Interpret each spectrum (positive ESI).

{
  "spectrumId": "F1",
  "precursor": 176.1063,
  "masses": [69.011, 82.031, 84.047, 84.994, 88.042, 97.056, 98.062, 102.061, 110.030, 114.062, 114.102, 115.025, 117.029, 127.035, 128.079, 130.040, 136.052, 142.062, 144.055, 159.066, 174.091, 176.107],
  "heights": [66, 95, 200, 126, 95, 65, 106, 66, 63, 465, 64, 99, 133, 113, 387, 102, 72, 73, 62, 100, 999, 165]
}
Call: No confident formula. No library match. RT 18 s.

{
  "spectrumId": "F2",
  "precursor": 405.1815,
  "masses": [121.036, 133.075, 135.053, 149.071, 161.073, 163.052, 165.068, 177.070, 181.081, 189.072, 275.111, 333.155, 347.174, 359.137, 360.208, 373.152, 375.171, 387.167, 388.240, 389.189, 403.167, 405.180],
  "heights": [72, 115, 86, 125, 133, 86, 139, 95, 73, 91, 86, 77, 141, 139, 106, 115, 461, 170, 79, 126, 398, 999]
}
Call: Tentative composition C24H25N2O4+. RT 35 s.

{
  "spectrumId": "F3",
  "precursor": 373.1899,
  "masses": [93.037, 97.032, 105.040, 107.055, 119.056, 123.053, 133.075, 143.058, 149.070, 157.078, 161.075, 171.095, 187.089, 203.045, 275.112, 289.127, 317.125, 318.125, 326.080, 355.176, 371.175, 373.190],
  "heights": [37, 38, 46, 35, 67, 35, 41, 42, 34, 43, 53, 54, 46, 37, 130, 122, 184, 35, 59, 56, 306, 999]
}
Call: No confident formula. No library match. RT 42 s.

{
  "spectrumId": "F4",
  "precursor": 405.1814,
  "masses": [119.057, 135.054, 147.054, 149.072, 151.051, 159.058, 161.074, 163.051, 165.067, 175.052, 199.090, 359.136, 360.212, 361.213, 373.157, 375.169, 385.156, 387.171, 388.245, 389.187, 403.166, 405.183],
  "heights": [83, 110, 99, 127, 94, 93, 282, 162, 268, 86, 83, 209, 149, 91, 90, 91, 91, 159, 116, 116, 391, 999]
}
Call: Tentative composition C24H25N2O4+. A better scan would help confirm this. RT 32 s.

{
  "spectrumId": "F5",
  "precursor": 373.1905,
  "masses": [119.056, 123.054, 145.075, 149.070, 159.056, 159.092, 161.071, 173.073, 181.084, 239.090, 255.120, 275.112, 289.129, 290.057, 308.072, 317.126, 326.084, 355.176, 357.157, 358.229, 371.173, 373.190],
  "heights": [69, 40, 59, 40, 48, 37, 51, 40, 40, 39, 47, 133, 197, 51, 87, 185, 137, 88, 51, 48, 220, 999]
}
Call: No confident formula. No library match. RT 40 s.

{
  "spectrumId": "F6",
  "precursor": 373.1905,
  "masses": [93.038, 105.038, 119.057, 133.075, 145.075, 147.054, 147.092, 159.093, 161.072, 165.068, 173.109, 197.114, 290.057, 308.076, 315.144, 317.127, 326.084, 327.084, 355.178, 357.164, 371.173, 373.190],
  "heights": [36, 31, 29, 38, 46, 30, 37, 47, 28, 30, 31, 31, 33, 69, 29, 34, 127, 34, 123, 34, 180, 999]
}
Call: Losses from the precursor: H2O to 355.178, C4H8 to 317.127. No confident formula. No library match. RT 38 s.

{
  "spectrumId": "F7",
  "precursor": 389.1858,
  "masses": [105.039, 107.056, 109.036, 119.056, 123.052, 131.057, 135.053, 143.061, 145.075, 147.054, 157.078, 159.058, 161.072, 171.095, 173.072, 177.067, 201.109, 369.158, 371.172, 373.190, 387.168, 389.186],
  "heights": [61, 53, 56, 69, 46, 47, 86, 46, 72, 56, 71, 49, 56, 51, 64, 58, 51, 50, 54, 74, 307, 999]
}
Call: No confident formula. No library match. RT 28 s.

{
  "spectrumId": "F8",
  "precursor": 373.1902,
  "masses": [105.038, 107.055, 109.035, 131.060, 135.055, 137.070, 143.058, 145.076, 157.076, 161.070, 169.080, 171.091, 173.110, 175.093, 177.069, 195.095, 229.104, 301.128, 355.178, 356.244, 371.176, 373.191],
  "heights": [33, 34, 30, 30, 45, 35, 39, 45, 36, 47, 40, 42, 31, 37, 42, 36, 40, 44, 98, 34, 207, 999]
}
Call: Losses from the precursor: H2O to 355.178. Fragments with one fitting formula: 157.076 C10H9N2+, 145.076 C9H9N2+, 135.055 C7H7N2O+. No confident formula. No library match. RT 37 s.

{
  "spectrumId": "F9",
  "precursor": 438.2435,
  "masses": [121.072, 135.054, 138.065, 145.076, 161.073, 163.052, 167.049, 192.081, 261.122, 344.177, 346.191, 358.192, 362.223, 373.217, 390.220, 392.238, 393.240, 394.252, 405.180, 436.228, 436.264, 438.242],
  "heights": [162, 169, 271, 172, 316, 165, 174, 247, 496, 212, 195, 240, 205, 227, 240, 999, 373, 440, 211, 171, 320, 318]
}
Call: Losses from the precursor: CO2 to 394.252, CH2O2 to 392.238. Fragments with one fitting formula: 145.076 C9H9N2+. No confident formula. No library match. RT 24 s.

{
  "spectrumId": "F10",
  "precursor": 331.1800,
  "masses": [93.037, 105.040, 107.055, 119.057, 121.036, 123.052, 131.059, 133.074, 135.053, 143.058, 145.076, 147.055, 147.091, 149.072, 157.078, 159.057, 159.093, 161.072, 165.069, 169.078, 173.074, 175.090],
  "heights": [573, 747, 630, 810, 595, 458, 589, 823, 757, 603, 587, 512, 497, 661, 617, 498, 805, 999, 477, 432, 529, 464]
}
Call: Fragments with one fitting formula: 145.076 C9H9N2+. No confident formula. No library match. RT 42 s.

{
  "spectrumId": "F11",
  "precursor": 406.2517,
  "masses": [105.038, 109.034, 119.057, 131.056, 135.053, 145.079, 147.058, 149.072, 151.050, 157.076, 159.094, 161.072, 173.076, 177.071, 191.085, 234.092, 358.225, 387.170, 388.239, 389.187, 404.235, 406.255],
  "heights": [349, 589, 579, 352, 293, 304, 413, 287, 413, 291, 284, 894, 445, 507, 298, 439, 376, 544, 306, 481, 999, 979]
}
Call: Losses from the precursor: H2O to 388.239. Fragments with one fitting formula: 157.076 C10H9N2+. No confident formula. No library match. RT 27 s.

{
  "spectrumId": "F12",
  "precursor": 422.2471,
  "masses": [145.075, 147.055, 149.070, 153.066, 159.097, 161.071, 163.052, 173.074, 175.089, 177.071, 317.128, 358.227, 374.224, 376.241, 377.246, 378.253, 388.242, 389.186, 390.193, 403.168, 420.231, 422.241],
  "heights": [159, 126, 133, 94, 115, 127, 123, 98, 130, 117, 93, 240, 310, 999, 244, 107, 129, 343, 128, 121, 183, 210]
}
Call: Losses from the precursor: CH2O2 to 376.241. Fragments with one fitting formula: 153.066 C7H9N2O2+. No confident formula. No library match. RT 34 s.

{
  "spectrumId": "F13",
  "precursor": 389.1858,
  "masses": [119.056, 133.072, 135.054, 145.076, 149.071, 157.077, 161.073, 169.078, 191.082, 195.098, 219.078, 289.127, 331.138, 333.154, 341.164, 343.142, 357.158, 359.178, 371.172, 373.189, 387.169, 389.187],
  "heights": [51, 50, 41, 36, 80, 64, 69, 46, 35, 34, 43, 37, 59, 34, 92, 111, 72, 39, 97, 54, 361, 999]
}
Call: Losses from the precursor: CH4O to 357.158, C2H6O to 343.142. Fragments with one fitting formula: 145.076 C9H9N2+. No confident formula. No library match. RT 43 s.

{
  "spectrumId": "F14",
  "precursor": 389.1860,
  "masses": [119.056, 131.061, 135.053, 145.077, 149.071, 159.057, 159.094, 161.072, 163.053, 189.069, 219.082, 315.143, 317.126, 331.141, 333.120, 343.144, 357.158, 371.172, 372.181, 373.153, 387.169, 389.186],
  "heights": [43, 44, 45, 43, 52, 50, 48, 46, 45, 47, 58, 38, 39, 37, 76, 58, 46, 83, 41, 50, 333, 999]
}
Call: Losses from the precursor: CH4O to 357.158, C2H6O to 343.144. No confident formula. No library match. RT 33 s.

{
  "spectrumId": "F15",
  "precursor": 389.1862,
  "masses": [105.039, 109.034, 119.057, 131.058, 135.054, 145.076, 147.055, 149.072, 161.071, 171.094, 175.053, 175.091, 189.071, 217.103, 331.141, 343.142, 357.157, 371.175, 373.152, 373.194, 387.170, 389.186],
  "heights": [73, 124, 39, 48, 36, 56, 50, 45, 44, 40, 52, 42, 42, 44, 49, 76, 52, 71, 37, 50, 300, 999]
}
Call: Losses from the precursor: H2O to 371.175. Fragments with one fitting formula: 147.055 C8H7N2O+, 145.076 C9H9N2+. No confident formula. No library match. RT 35 s.

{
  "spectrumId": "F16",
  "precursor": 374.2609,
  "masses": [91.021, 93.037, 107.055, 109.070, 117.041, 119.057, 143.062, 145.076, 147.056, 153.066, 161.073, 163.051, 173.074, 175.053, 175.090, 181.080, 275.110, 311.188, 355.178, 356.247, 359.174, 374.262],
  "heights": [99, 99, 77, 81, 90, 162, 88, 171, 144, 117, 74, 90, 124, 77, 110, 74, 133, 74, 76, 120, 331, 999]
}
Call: Fragments with one fitting formula: 153.066 C7H9N2O2+, 145.076 C9H9N2+. No confident formula. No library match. RT 32 s.

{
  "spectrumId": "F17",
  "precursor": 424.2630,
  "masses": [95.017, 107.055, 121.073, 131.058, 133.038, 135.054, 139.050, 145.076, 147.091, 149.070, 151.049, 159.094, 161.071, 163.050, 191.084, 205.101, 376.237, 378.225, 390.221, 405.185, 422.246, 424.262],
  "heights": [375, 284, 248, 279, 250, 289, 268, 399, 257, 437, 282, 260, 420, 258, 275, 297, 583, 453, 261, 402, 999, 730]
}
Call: Fragments with one fitting formula: 145.076 C9H9N2+, 139.050 C6H7N2O2+. No confident formula. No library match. RT 26 s.

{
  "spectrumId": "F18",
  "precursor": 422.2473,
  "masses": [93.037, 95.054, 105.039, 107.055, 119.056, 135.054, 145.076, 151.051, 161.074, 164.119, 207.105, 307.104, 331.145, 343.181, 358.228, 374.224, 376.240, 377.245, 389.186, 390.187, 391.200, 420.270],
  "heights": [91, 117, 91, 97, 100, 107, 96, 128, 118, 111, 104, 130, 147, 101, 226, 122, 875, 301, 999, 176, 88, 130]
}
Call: Losses from the precursor: CH2O2 to 376.240. Fragments with one fitting formula: 145.076 C9H9N2+. No confident formula. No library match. RT 42 s.

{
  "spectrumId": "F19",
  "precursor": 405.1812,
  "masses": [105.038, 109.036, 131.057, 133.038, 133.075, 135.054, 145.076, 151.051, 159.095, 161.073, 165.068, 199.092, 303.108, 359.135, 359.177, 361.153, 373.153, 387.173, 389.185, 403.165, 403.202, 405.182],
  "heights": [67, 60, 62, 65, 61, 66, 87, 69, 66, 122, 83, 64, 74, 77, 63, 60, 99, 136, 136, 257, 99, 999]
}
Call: Tentative composition C24H25N2O4+. A better scan would help confirm this. RT 30 s.

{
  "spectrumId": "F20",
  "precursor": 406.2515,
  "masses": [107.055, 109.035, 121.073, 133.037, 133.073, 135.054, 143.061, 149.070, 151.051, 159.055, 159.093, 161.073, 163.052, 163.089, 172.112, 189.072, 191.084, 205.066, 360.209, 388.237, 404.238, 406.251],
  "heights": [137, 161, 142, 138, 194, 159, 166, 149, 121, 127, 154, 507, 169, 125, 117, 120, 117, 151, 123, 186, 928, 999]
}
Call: Losses from the precursor: C2H6O to 360.209. Fragments with one fitting formula: 172.112 C12H14N+, 143.061 C9H7N2+. No confident formula. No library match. RT 24 s.

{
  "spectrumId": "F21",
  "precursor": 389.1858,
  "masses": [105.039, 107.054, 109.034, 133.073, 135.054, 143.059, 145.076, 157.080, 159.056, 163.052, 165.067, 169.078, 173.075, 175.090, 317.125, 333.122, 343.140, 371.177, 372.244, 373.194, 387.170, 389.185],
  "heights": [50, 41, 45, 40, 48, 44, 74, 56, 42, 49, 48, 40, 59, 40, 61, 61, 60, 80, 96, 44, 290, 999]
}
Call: Losses from the precursor: C4H8 to 333.122. Fragments with one fitting formula: 145.076 C9H9N2+. No confident formula. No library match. RT 30 s.

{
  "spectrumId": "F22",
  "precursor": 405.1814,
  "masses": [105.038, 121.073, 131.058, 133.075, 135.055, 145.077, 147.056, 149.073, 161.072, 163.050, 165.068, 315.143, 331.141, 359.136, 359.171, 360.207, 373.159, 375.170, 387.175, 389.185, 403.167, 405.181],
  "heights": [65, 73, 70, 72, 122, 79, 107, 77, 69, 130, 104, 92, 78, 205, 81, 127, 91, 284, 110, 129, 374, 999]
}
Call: Tentative composition C24H25N2O4+. RT 34 s.

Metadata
Organism: Sarcophyton glaucum
Instrument: maXis
This injection: setting: marine, 5-30 m depth; extract: dichloromethane-methanol (1:1); material: soft coral, dried; method: C18 reverse phase, ESI positive, maXis
Project: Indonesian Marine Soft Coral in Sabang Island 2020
